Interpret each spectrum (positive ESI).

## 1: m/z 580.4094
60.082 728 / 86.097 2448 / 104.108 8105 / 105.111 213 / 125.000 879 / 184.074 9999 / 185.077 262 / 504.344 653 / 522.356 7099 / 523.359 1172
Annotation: Tentative composition C28H59N3O7P+. Class: Glycerophospholipids. Confidence 0.74. Retention time: 1.8 min.
Fragment ions: m/z 60.082 C3H10N+ | m/z 86.097 C5H12N+ | m/z 104.108 C5H14NO+ | m/z 125.000 C2H6O4P+ | m/z 184.074 C5H15NO4P+

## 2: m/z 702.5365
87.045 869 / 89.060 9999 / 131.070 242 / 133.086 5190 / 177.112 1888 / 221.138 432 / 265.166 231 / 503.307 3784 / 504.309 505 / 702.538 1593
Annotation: C35H76NO12+; most likely C35H72O12 as [M+NH4]+. No structure assigned. Confidence 0.86. Retention time: 1.7 min.
Structure candidates for C35H72O12 [M+NH4]+, most likely first: CCCCCCCCCCCCCOCCOCCOCCOCCOCCOCCOCCOCCOCCOCCOCCO, p=0.46 | CC(C)CCCCCCCCCCOCCOCCOCCOCCOCCOCCOCCOCCOCCOCCOCCO, p=0.04 | other, p=0.50
Fragment ions: m/z 87.045 C4H7O2+ | m/z 89.060 C4H9O2+ | m/z 133.086 C6H13O3+ | m/z 177.112 C8H17O4+ | m/z 503.307 C22H47O12+ | m/z 702.538 C35H76NO12+ (precursor)

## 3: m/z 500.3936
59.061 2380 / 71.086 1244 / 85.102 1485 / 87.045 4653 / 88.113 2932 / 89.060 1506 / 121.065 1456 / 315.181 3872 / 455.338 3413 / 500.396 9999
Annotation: Precursor loses C2H7N to 455.338. Low-mass fragments fit 121.065 C8H9O+, 89.060 C4H9O2+, 88.113 C5H14N+, 87.045 C4H7O2+, 85.102 C6H13+. Commonly read as 89.060 (polyethylene glycol unit), though other structures fit. No formula scored well. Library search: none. Retention time: 1.8 min.

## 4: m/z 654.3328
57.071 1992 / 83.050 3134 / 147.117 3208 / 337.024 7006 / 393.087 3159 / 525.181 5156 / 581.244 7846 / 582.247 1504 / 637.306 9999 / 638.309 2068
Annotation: Tentative composition C33H54NO8P2+. Retention time: 1.8 min.

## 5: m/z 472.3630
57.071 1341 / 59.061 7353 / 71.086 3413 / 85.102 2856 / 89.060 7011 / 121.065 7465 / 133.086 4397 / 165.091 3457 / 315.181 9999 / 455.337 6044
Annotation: C26H50NO6+; most likely C26H46O6 as [M+NH4]+. No structure assigned. Confidence 0.74. Retention time: 1.6 min.
Fragment ions: m/z 57.071 C4H9+ | m/z 71.086 C5H11+ | m/z 85.102 C6H13+ | m/z 121.065 C8H9O+ | m/z 165.091 C10H13O2+

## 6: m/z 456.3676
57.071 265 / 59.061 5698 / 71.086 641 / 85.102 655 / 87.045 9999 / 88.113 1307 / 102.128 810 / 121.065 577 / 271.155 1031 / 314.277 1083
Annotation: Tentative composition C26H50NO5+. This scan alone may not settle the call. Confidence 0.72. Retention time: 1.8 min.
Structure candidates for C26H46O5 [M+NH4]+, most likely first: CCCCCCCCc1ccc(OCCOCCOCCOCCOCCCC)cc1, p=0.12 | other, p=0.88
Fragment ions: m/z 71.086 C5H11+ | m/z 85.102 C6H13+ | m/z 87.045 C4H7O2+ | m/z 88.113 C5H14N+ | m/z 102.128 C6H16N+ | m/z 121.065 C8H9O+ | m/z 271.155 C14H23O5+

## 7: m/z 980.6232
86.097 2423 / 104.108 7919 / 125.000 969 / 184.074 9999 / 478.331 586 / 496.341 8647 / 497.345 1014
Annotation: Low-mass fragments fit 104.108 C5H14NO+, 86.097 C5H12N+. Commonly read as 104.108 (choline), though other structures fit. No formula scored well. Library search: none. Retention time: 1.7 min.

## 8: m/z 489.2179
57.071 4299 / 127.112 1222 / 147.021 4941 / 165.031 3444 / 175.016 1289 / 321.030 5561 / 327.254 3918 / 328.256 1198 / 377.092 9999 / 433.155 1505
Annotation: Low-mass fragments fit 127.112 C8H15O+. No formula scored well. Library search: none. Retention time: 1.7 min.

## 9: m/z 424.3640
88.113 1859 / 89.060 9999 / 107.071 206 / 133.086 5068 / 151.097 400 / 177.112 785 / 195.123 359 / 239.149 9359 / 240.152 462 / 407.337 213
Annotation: Likely Laureth-5, CCCCCCCCCCCCOCCOCCOCCOCCOCCO or a close isomer (C22H46O6, [M+NH4]+). Class: Organooxygen compounds. Confidence 0.78. Retention time: 1.7 min.
Structure candidates for C22H46O6 [M+NH4]+, most likely first: Laureth-5, CCCCCCCCCCCCOCCOCCOCCOCCOCCO, p=0.49 | CCCCCCCCCCC(C)OCCOCCOCCOCCOCCO, p=0.17 | CCCCCCCCCC(CC)OCCOCCOCCOCCOCCO, p=0.09 | CCCCCCCC(CCCC)OCCOCCOCCOCCOCCO, p=0.04 | other, p=0.21
Fragment ions: m/z 239.149 C10H23O6+

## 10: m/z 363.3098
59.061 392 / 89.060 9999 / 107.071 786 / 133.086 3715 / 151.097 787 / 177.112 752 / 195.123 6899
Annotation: [M+H]+ of C20H42O5; a weak lead is 3,6,9,12-Tetraoxatetracosan-1-ol, CCCCCCCCCCCCOCCOCCOCCOCCO or something close to it. Confidence 0.50. Retention time: 1.8 min.
Structure candidates for C20H42O5 [M+H]+, most likely first: 3,6,9,12-Tetraoxatetracosan-1-ol, CCCCCCCCCCCCOCCOCCOCCOCCO, p=0.50 | 2-[2-[2-(2-dodecan-2-yloxyethoxy)ethoxy]ethoxy]ethanol, CCCCCCCCCCC(C)OCCOCCOCCOCCO, p=0.08 | other, p=0.42
Fragment ions: m/z 107.071 C4H11O3+ | m/z 151.097 C6H15O4+ | m/z 195.123 C8H19O5+

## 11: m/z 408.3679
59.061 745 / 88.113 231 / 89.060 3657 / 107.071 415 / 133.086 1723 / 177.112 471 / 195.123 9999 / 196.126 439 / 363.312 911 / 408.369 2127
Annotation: C22H50NO5+; most likely C22H46O5 as [M+NH4]+. No structure assigned. Confidence 0.84. Retention time: 1.7 min.
Structure candidates for C22H46O5 [M+NH4]+, most likely first: 2-[2-[2-(2-tetradecoxyethoxy)ethoxy]ethoxy]ethanol, CCCCCCCCCCCCCCOCCOCCOCCOCCO, p=0.22 | CCCCCCCCCCCCC(C)OCCOCCOCCOCCO (in silico), p=0.03 | other, p=0.75
Fragment ions: m/z 107.071 C4H11O3+ | m/z 195.123 C8H19O5+ | m/z 363.312 C20H43O5+ loss of C2H7N | m/z 408.369 C22H50NO5+ (precursor)

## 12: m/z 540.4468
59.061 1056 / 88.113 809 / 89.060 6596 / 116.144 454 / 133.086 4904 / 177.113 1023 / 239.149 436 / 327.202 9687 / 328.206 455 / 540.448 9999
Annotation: [M+NH4]+ of C28H58O8; a weak lead is CCCCCCCCCCCCCCOCCOCCOCCOCCOCCOCCOCCO or something close to it. Confidence 0.59. Retention time: 1.6 min.
Structure candidates for C28H58O8 [M+NH4]+, most likely first: CCCCCCCCCCCCCCOCCOCCOCCOCCOCCOCCOCCO, p=0.59 | other, p=0.41
Fragment ions: m/z 327.202 C14H31O8+ | m/z 540.448 C28H62NO8+ (precursor)

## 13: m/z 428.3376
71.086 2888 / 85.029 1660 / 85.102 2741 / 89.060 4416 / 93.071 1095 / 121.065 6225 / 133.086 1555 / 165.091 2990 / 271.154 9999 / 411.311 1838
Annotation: C24H46NO5+; most likely C24H42O5 as [M+NH4]+. No structure assigned. Confidence 1.00. Retention time: 1.7 min.
Fragment ions: m/z 71.086 C5H11+ | m/z 85.029 C4H5O2+ | m/z 85.102 C6H13+ | m/z 93.071 C7H9+ | m/z 121.065 C8H9O+ | m/z 165.091 C10H13O2+

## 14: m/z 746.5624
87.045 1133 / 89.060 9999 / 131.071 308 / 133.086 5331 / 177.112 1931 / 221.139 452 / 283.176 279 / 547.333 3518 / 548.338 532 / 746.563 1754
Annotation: Tentative composition C37H80NO13+. Confidence 0.66. Retention time: 1.7 min.
Structure candidates for C37H76O13 [M+NH4]+, most likely first: CCCCCCCCCCCCCOCCOCCOCCOCCOCCOCCOCCOCCOCCOCCOCCOCCO, p=0.16 | CCCCCCCCCCCC(C)OCCOCCOCCOCCOCCOCCOCCOCCOCCOCCOCCOCCO (in silico), p=0.06 | other, p=0.78
Fragment ions: m/z 87.045 C4H7O2+ | m/z 89.060 C4H9O2+ | m/z 133.086 C6H13O3+ | m/z 177.112 C8H17O4+ | m/z 221.139 C10H21O5+ | m/z 746.563 C37H80NO13+ (precursor)

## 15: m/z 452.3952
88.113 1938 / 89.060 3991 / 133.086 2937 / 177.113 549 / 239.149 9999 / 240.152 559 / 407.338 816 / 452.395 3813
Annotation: [M+NH4]+ of C24H50O6; a weak lead is CCCCCCCCCCCCCCOCCOCCOCCOCCOCCO or something close to it. Confidence 0.69. Retention time: 1.7 min.
Structure candidates for C24H50O6 [M+NH4]+, most likely first: CCCCCCCCCCCCCCOCCOCCOCCOCCOCCO, p=0.69 | other, p=0.31
Fragment ions: m/z 239.149 C10H23O6+ | m/z 407.338 C22H47O6+ loss of C2H7N | m/z 452.395 C24H54NO6+ (precursor)

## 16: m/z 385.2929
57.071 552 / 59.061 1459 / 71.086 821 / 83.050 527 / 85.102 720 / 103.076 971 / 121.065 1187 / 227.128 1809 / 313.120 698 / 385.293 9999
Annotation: The ion is C20H42NaO5+. Another ion of the same compound would help confirm this. Retention time: 1.8 min.

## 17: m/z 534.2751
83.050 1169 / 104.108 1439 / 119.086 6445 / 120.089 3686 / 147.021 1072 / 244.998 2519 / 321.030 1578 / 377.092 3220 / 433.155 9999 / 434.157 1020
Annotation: Low-mass fragments fit 119.086 C9H11+, 104.108 C5H14NO+, 83.050 C5H7O+. No formula scored well. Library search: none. Retention time: 1.7 min.

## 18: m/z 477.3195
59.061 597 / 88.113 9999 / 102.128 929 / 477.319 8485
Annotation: Tentative composition C26H46NaO6+. Another ion of the same compound would help confirm this. Much of the strong signal is not assigned to this ion. Retention time: 1.8 min.

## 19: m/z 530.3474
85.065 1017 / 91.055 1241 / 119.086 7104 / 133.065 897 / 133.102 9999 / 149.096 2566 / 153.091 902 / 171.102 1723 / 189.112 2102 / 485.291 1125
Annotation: C31H48NO6+; most likely C31H44O6 as [M+NH4]+. No structure assigned. This scan alone may not settle the call. Confidence 0.84. Retention time: 1.6 min.
Fragment ions: m/z 85.065 C5H9O+ | m/z 91.055 C7H7+ | m/z 119.086 C9H11+ | m/z 133.065 C9H9O+ | m/z 133.102 C10H13+ | m/z 149.096 C10H13O+ | m/z 153.091 C9H13O2+ | m/z 171.102 C9H15O3+ | m/z 189.112 C9H17O4+

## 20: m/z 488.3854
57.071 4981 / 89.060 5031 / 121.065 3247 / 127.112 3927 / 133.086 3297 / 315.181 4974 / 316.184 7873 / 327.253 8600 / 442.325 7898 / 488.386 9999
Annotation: Low-mass fragments fit 127.112 C8H15O+, 121.065 C8H9O+, 89.060 C4H9O2+. Commonly read as 89.060 (polyethylene glycol unit), though other structures fit. No formula scored well. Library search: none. Retention time: 1.6 min.

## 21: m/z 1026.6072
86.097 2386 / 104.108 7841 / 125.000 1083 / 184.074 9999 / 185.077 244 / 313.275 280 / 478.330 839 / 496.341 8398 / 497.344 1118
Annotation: Low-mass fragments fit 104.108 C5H14NO+, 86.097 C5H12N+. Commonly read as 104.108 (choline), though other structures fit. No formula scored well. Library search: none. Retention time: 1.7 min.

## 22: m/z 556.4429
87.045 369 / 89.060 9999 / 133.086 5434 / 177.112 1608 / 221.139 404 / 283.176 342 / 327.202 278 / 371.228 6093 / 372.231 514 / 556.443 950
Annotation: Likely Octaethylene glycol monododecyl ether, CCCCCCCCCCCCOCCOCCOCCOCCOCCOCCOCCOCCO or a close isomer (C28H58O9, [M+NH4]+). Confidence 0.74. Retention time: 1.6 min.
Structure candidates for C28H58O9 [M+NH4]+, most likely first: Octaethylene glycol monododecyl ether, CCCCCCCCCCCCOCCOCCOCCOCCOCCOCCOCCOCCO, p=0.74 | other, p=0.26
Fragment ions: m/z 89.060 C4H9O2+ | m/z 133.086 C6H13O3+ | m/z 177.112 C8H17O4+ | m/z 221.139 C10H21O5+ | m/z 556.443 C28H62NO9+ (precursor)

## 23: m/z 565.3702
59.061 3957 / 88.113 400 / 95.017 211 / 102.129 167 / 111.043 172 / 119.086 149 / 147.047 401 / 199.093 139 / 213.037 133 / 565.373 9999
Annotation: Tentative composition C30H54NaO8+. Another ion of the same compound would help confirm this. Retention time: 1.6 min.

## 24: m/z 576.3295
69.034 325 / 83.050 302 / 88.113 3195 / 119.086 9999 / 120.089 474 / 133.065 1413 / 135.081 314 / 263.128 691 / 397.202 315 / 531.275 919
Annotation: Low-mass fragments fit 133.065 C9H9O+, 119.086 C9H11+, 88.113 C5H14N+. Tentative formulas, best first: C28H51NO9P+ (score 0.41, explains 84%). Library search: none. Retention time: 1.7 min.

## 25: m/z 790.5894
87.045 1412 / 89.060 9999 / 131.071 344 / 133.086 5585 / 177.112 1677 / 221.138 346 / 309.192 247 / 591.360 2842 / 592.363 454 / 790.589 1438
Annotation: C39H84NO14+; most likely C39H80O14 as [M+NH4]+. No structure assigned. Confidence 0.77. Retention time: 1.7 min.
Structure candidates for C39H80O14 [M+NH4]+, most likely first: CCCCCCCCCCCCCOCCOCCOCCOCCOCCOCCOCCOCCOCCOCCOCCOCCOCCO, p=0.30 | CCCCCCCCCCCC(C)OCCOCCOCCOCCOCCOCCOCCOCCOCCOCCOCCOCCOCCO (in silico), p=0.04 | CC(C)CCCCCCCCCCOCCOCCOCCOCCOCCOCCOCCOCCOCCOCCOCCOCCOCCO, p=0.04 | other, p=0.62
Fragment ions: m/z 87.045 C4H7O2+ | m/z 89.060 C4H9O2+ | m/z 133.086 C6H13O3+ | m/z 177.112 C8H17O4+ | m/z 790.589 C39H84NO14+ (precursor)

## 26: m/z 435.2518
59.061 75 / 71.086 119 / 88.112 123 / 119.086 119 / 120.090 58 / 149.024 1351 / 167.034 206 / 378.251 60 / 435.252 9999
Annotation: C23H40KO5+; most likely C23H40O5 as [M+K]+. No structure assigned. Another ion of the same compound would help confirm this. Confidence 0.90. Retention time: 1.6 min.
Fragment ions: m/z 71.086 C5H11+ | m/z 119.086 C9H11+ | m/z 149.024 C8H5O3+ | m/z 167.034 C8H7O4+ | m/z 435.252 C23H40KO5+ (precursor)

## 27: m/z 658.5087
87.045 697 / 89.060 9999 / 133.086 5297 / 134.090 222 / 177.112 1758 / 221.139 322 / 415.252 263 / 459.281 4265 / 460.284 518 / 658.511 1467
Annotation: C33H72NO11+; most likely C33H68O11 as [M+NH4]+. No structure assigned. Confidence 0.78. Retention time: 1.7 min.
Structure candidates for C33H68O11 [M+NH4]+, most likely first: C13-Alcohol-10-ethoxylate, CCCCCCCCCCCCCOCCOCCOCCOCCOCCOCCOCCOCCOCCOCCO, p=0.23 | CCCCCCCCCCCC(C)OCCOCCOCCOCCOCCOCCOCCOCCOCCOCCO, p=0.20 | CC(C)CCCCCCCCCCOCCOCCOCCOCCOCCOCCOCCOCCOCCOCCO, p=0.05 | other, p=0.52
Fragment ions: m/z 87.045 C4H7O2+ | m/z 89.060 C4H9O2+ | m/z 133.086 C6H13O3+ | m/z 177.112 C8H17O4+ | m/z 658.511 C33H72NO11+ (precursor)

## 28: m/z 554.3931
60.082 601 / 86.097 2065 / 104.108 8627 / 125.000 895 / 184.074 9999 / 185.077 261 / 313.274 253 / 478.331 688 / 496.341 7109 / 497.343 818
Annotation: C26H57N3O7P+; most likely C26H53N2O7P as [M+NH4]+. No structure assigned. Confidence 0.72. Retention time: 1.7 min.
Fragment ions: m/z 60.082 C3H10N+ | m/z 86.097 C5H12N+ | m/z 104.108 C5H14NO+ | m/z 125.000 C2H6O4P+ | m/z 184.074 C5H15NO4P+ | m/z 478.331 C24H49NO6P+ loss of C2H8N2O

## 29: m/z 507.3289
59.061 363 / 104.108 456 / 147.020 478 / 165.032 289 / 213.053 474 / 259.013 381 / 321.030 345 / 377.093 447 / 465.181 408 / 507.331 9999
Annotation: Low-mass fragments fit 104.108 C5H14NO+. Commonly read as 104.108 (choline), though other structures fit. No formula scored well. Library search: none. Retention time: 1.6 min.

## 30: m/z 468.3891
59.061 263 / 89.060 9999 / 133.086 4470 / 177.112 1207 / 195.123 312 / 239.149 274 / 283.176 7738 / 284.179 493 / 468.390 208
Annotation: C24H54NO7+; most likely C24H50O7 as [M+NH4]+. No structure assigned. Confidence 0.84. Retention time: 1.6 min.
Structure candidates for C24H50O7 [M+NH4]+, most likely first: Hexaethylene glycol monododecyl ether, CCCCCCCCCCCCOCCOCCOCCOCCOCCOCCO, p=0.38 | CCCCCCCCCCC(C)OCCOCCOCCOCCOCCOCCO (in silico), p=0.05 | other, p=0.57
Fragment ions: m/z 283.176 C12H27O7+ | m/z 468.390 C24H54NO7+ (precursor)

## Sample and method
Organism or sample type: Homo sapiens
Run details: method: positive mode (ESI+); extract: chloroform/methanol (2:1); material: plasma
Project: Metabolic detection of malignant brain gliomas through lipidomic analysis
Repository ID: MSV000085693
